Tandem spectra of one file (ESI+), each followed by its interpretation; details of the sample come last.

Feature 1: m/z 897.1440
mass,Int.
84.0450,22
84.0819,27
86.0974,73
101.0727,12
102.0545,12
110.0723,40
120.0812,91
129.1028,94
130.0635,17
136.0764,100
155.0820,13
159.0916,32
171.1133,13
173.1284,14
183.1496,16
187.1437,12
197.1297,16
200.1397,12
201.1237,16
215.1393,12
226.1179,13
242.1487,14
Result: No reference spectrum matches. No confident formula. Fragments with one fitting formula: 86.0974 C5H12N+, 84.0819 C5H10N+, 84.0450 C4H6NO+. Possible markers: 86.0974 (leucine or isoleucine immonium), 84.0819 (lysine or pipecolate immonium), 84.0450 (glutamate or glutamine fragment). Elutes at 311 s.

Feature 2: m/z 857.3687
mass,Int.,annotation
70.0668,10,
84.0440,11,C4H6NO+
84.0820,27,C5H10N+
86.0973,58,C5H12N+
101.0706,12,C4H9N2O+
102.0539,10,
104.0537,16,C4H10NS+
110.0723,37,C5H8N3+
120.0811,74,
129.1026,100,
130.0641,10,
136.0757,62,
143.1176,12,C7H15N2O+
157.1003,10,
159.0919,33,
169.1317,11,
173.1300,17,
201.1216,15,
215.1394,16,C10H19N2O3+
216.1001,10,C9H10N7+
228.1321,10,C5H18N5O5+
229.1192,10,
Result: Best ion formula, uncertain: C43H53N8O9S+. Confidence 0.79. Elutes at 309 s.

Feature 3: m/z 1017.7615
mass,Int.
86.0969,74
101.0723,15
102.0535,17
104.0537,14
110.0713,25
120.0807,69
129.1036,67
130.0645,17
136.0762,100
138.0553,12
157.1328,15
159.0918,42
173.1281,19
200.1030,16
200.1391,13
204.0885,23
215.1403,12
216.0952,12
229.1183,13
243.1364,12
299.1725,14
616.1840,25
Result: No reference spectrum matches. No confident formula. Fragments with one fitting formula: 110.0713 C5H8N3+, 86.0969 C5H12N+. Possible markers: 110.0713 (histidine immonium), 86.0969 (leucine or isoleucine immonium). Elutes at 315 s.

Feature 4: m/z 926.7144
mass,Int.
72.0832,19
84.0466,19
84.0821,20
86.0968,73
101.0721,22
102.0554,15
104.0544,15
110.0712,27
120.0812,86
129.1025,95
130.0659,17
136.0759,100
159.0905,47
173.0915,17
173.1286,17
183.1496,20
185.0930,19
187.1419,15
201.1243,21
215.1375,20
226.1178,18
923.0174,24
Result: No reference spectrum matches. No confident formula. Fragments with one fitting formula: 130.0659 C9H8N+, 110.0712 C5H8N3+, 102.0554 C4H8NO2+, 101.0721 C4H9N2O+, 86.0968 C5H12N+. Possible markers: 130.0659 (indole methylene), 110.0712 (histidine immonium), 86.0968 (leucine or isoleucine immonium). Elutes at 309 s.

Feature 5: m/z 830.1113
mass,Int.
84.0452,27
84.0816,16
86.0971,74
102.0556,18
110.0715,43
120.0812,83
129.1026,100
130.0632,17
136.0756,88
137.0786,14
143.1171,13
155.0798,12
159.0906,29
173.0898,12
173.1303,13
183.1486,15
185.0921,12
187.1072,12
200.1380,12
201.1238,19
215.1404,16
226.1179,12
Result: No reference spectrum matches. No confident formula. Fragments with one fitting formula: 110.0715 C5H8N3+, 102.0556 C4H8NO2+, 86.0971 C5H12N+, 84.0816 C5H10N+, 84.0452 C4H6NO+. Possible markers: 110.0715 (histidine immonium), 86.0971 (leucine or isoleucine immonium), 84.0816 (lysine or pipecolate immonium). Elutes at 305 s.

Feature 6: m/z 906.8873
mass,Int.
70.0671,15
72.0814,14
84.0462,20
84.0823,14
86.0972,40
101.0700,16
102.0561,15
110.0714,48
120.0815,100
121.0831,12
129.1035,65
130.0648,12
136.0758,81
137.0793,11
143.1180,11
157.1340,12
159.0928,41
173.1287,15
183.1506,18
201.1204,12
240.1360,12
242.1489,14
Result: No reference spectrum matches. No confident formula. Fragments with one fitting formula: 110.0714 C5H8N3+, 102.0561 C4H8NO2+, 86.0972 C5H12N+, 72.0814 C4H10N+. Possible markers: 110.0714 (histidine immonium), 86.0972 (leucine or isoleucine immonium). Elutes at 315 s.

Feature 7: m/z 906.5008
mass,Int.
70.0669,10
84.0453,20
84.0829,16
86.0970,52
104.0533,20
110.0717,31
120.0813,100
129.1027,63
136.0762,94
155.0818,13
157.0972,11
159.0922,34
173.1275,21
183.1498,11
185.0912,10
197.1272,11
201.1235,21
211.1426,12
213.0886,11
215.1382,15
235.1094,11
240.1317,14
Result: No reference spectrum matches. No confident formula. Fragments with one fitting formula: 110.0717 C5H8N3+, 86.0970 C5H12N+, 84.0453 C4H6NO+. Possible markers: 110.0717 (histidine immonium), 86.0970 (leucine or isoleucine immonium), 84.0453 (glutamate or glutamine fragment). Elutes at 314 s.

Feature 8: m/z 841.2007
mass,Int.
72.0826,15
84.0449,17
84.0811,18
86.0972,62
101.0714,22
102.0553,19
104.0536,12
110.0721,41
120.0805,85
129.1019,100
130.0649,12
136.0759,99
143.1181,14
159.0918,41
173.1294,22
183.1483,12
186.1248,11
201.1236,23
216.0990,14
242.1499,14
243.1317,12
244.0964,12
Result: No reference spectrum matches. No confident formula. Fragments with one fitting formula: 130.0649 C9H8N+, 102.0553 C4H8NO2+, 101.0714 C4H9N2O+, 86.0972 C5H12N+, 84.0811 C5H10N+, 84.0449 C4H6NO+. Possible markers: 86.0972 (leucine or isoleucine immonium), 84.0811 (lysine or pipecolate immonium), 84.0449 (glutamate or glutamine fragment). Elutes at 312 s.

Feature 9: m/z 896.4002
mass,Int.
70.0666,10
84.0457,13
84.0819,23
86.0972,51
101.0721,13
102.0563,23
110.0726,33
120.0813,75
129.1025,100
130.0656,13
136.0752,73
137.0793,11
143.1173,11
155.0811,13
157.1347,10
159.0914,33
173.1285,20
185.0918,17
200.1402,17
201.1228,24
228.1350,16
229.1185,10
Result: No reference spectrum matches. No confident formula. Fragments with one fitting formula: 157.1347 C8H17N2O+, 130.0656 C9H8N+, 101.0721 C4H9N2O+, 86.0972 C5H12N+. Possible markers: 86.0972 (leucine or isoleucine immonium). Elutes at 310 s.

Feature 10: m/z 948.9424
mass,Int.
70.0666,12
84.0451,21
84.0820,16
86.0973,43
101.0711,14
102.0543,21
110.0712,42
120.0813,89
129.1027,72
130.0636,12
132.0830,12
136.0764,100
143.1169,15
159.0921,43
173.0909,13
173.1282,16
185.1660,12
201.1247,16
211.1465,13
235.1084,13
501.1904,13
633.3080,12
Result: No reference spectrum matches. No confident formula. Fragments with one fitting formula: 110.0712 C5H8N3+, 101.0711 C4H9N2O+, 86.0973 C5H12N+, 84.0451 C4H6NO+. Possible markers: 110.0712 (histidine immonium), 86.0973 (leucine or isoleucine immonium), 84.0451 (glutamate or glutamine fragment). Elutes at 313 s.

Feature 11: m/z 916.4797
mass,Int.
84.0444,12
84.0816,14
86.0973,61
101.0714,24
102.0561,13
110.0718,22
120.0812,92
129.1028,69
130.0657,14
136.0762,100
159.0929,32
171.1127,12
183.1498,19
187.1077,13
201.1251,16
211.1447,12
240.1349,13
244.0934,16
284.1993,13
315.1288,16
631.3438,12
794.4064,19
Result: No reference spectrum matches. No confident formula. Fragments with one fitting formula: 130.0657 C9H8N+, 110.0718 C5H8N3+, 102.0561 C4H8NO2+, 101.0714 C4H9N2O+, 86.0973 C5H12N+, 84.0816 C5H10N+, 84.0444 C4H6NO+. Possible markers: 110.0718 (histidine immonium), 86.0973 (leucine or isoleucine immonium). Elutes at 310 s.

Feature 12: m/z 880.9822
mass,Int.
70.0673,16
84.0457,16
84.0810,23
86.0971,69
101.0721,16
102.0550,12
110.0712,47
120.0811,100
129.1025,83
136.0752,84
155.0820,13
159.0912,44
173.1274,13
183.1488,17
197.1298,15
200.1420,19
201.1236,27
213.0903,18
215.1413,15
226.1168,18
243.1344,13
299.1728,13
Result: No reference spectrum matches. No confident formula. Fragments with one fitting formula: 110.0712 C5H8N3+, 102.0550 C4H8NO2+, 101.0721 C4H9N2O+, 86.0971 C5H12N+, 84.0810 C5H10N+. Possible markers: 110.0712 (histidine immonium), 86.0971 (leucine or isoleucine immonium), 84.0810 (lysine or pipecolate immonium). Elutes at 312 s.

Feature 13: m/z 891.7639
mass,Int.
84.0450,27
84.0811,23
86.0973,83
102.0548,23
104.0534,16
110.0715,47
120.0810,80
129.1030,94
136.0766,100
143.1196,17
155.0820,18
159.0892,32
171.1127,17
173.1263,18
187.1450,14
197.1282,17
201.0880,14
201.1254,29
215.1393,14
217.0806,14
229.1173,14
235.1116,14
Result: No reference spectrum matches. No confident formula. Fragments with one fitting formula: 155.0820 C7H11N2O2+, 110.0715 C5H8N3+, 102.0548 C4H8NO2+, 86.0973 C5H12N+, 84.0811 C5H10N+, 84.0450 C4H6NO+. Possible markers: 110.0715 (histidine immonium), 86.0973 (leucine or isoleucine immonium), 84.0811 (lysine or pipecolate immonium). Elutes at 307 s.

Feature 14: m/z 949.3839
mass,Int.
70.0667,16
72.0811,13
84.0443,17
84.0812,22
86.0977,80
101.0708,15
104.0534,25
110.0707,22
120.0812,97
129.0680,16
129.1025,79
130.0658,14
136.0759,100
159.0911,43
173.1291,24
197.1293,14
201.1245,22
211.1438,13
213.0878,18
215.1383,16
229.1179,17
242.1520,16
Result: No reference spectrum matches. No confident formula. Fragments with one fitting formula: 130.0658 C9H8N+, 101.0708 C4H9N2O+, 84.0812 C5H10N+, 84.0443 C4H6NO+, 72.0811 C4H10N+. Possible markers: 84.0812 (lysine or pipecolate immonium), 84.0443 (glutamate or glutamine fragment). Elutes at 308 s.

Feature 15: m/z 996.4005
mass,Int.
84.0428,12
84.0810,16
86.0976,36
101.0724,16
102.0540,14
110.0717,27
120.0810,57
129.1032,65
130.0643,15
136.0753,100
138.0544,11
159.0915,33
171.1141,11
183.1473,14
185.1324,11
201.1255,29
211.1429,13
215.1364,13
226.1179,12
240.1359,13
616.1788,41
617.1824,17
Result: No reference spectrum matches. No confident formula. Fragments with one fitting formula: 110.0717 C5H8N3+, 84.0810 C5H10N+. Possible markers: 110.0717 (histidine immonium), 84.0810 (lysine or pipecolate immonium). Elutes at 317 s.

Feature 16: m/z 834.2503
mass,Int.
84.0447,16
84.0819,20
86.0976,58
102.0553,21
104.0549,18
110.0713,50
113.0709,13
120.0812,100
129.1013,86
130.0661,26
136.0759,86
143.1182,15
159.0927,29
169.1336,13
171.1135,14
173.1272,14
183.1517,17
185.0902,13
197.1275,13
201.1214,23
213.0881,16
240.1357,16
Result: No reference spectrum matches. No confident formula. Fragments with one fitting formula: 171.1135 C8H15N2O2+, 130.0661 C9H8N+, 113.0709 C5H9N2O+, 110.0713 C5H8N3+, 102.0553 C4H8NO2+, 84.0447 C4H6NO+. Possible markers: 130.0661 (indole methylene), 110.0713 (histidine immonium), 84.0447 (glutamate or glutamine fragment). Elutes at 315 s.

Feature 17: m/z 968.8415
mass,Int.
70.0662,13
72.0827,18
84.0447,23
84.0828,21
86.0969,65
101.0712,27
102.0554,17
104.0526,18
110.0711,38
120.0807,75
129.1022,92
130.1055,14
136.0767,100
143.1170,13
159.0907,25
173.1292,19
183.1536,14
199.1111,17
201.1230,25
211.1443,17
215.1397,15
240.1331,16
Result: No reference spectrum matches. No confident formula. Fragments with one fitting formula: 110.0711 C5H8N3+, 102.0554 C4H8NO2+, 101.0712 C4H9N2O+, 86.0969 C5H12N+, 84.0447 C4H6NO+, 70.0662 C4H8N+. Possible markers: 110.0711 (histidine immonium), 86.0969 (leucine or isoleucine immonium), 84.0447 (glutamate or glutamine fragment). Elutes at 306 s.

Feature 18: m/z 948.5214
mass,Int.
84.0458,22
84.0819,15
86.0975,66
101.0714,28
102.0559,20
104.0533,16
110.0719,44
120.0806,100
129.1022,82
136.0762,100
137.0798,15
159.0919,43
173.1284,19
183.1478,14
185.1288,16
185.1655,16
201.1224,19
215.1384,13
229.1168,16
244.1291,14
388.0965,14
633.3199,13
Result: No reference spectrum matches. No confident formula. Fragments with one fitting formula: 102.0559 C4H8NO2+, 101.0714 C4H9N2O+, 86.0975 C5H12N+. Possible markers: 86.0975 (leucine or isoleucine immonium). Elutes at 315 s.

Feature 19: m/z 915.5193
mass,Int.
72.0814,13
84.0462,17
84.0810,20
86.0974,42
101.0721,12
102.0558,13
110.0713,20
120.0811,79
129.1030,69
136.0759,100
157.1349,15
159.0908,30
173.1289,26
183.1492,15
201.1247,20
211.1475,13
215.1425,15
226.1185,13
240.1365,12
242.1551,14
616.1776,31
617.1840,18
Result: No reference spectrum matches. No confident formula. Fragments with one fitting formula: 157.1349 C8H17N2O+, 110.0713 C5H8N3+, 102.0558 C4H8NO2+, 101.0721 C4H9N2O+, 86.0974 C5H12N+, 84.0810 C5H10N+, 72.0814 C4H10N+. Possible markers: 110.0713 (histidine immonium), 86.0974 (leucine or isoleucine immonium), 84.0810 (lysine or pipecolate immonium). Elutes at 316 s.

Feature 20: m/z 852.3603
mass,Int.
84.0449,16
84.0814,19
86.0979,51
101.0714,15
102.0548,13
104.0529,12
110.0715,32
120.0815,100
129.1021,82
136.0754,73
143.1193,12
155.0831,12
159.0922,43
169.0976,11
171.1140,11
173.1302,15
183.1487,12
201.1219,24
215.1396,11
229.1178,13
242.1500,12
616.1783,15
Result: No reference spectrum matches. No confident formula. Fragments with one fitting formula: 110.0715 C5H8N3+, 102.0548 C4H8NO2+, 101.0714 C4H9N2O+, 84.0814 C5H10N+, 84.0449 C4H6NO+. Possible markers: 110.0715 (histidine immonium), 84.0814 (lysine or pipecolate immonium), 84.0449 (glutamate or glutamine fragment). Elutes at 317 s.

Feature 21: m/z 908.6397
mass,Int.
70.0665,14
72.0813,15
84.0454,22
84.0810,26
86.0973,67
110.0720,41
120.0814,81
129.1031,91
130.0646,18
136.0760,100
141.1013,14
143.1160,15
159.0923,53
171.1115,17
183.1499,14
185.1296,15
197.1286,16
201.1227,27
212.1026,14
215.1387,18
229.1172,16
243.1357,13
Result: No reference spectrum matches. No confident formula. Fragments with one fitting formula: 86.0973 C5H12N+, 84.0810 C5H10N+, 84.0454 C4H6NO+, 72.0813 C4H10N+. Possible markers: 86.0973 (leucine or isoleucine immonium), 84.0810 (lysine or pipecolate immonium), 84.0454 (glutamate or glutamine fragment). Elutes at 305 s.

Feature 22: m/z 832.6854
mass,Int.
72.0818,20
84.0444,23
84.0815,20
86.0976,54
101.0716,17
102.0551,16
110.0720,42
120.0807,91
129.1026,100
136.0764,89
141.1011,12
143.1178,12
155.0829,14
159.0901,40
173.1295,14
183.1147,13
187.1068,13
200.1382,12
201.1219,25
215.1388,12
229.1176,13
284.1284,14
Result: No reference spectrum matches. No confident formula. Fragments with one fitting formula: 102.0551 C4H8NO2+, 101.0716 C4H9N2O+, 86.0976 C5H12N+, 84.0815 C5H10N+, 84.0444 C4H6NO+, 72.0818 C4H10N+. Possible markers: 86.0976 (leucine or isoleucine immonium), 84.0815 (lysine or pipecolate immonium), 84.0444 (glutamate or glutamine fragment). Elutes at 306 s.

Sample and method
Organism: Homo sapiens
MS platform: impact
Clinical group: inflammatory bowel disease
Material: intestinal biopsy
